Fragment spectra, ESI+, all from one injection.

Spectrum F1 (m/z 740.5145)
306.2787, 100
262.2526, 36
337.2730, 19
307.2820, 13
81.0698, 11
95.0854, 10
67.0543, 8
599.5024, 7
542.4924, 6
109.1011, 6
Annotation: By mass alone: 109.1011 C8H13+, 95.0854 C7H11+, 81.0698 C6H9+, 67.0543 C5H7+. No confident formula. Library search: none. Retention time: 575 s.

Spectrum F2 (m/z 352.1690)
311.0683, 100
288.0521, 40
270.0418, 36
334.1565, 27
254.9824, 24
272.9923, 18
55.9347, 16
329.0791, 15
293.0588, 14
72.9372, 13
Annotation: Reads as iron adduct ion (FeC18H32O3+). (p = 0.77). Retention time: 749 s.

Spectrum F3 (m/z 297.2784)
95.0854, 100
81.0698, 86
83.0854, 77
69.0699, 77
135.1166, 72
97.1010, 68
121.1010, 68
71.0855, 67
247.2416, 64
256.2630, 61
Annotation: Tentatively the lipid FA 18:1 methyl ester (C19H36O2, [M+H]+). (p = 0.64). Retention time: 571 s.
Peak assignments: m/z 69.0699 C5H9+; m/z 71.0855 C5H11+; m/z 81.0698 C6H9+; m/z 83.0854 C6H11+; m/z 95.0854 C7H11+; m/z 97.1010 C7H13+; m/z 135.1166 C10H15+ (loss of C9H22O2); m/z 247.2416 C18H31+ (loss of CH6O2)

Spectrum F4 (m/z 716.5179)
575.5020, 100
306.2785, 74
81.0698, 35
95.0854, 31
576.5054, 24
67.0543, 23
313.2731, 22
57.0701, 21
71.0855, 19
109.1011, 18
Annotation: By mass alone: 109.1011 C8H13+, 95.0854 C7H11+, 81.0698 C6H9+, 71.0855 C5H11+, 67.0543 C5H7+, 57.0701 C4H9+. No confident formula. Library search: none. Retention time: 574 s.

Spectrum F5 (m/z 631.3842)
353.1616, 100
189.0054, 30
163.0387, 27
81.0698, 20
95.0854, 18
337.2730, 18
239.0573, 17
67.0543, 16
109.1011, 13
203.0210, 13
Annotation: By mass alone: 109.1011 C8H13+, 95.0854 C7H11+, 81.0698 C6H9+, 67.0543 C5H7+. No confident formula. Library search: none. Retention time: 556 s.

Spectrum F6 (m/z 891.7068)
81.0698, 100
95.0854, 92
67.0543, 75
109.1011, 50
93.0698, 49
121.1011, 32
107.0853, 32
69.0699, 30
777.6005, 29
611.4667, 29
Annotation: Ion formula probably C55H96NaO7+. Retention time: 654 s.
Peak assignments: m/z 67.0543 C5H7+; m/z 69.0699 C5H9+; m/z 81.0698 C6H9+; m/z 93.0698 C7H9+; m/z 95.0854 C7H11+; m/z 107.0853 C8H11+; m/z 109.1011 C8H13+; m/z 611.4667 C39H63O5+; m/z 777.6005 C48H82NaO6+ (loss of C7H14O)

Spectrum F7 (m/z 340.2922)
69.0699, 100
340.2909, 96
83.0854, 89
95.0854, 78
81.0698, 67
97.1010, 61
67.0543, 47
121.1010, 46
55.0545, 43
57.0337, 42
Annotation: Ion formula probably C21H39O3+. The selected precursor is its M+1 isotope peak. (p = 0.50). Retention time: 479 s.

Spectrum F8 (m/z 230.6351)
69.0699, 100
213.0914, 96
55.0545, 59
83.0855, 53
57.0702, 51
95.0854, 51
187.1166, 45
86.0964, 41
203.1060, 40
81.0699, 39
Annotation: No confident formula. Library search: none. Retention time: 434 s.

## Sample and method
Source: Alternaria
Acquired on: Q Exactive
Study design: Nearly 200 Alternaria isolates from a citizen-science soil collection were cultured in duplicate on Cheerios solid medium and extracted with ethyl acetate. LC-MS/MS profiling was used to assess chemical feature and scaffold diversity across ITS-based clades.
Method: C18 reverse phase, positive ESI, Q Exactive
Extract: ethyl acetate
Time: 3 weeks
Material: fungal culture extract
Dataset: Chemical and Genetic Fungal Diversity
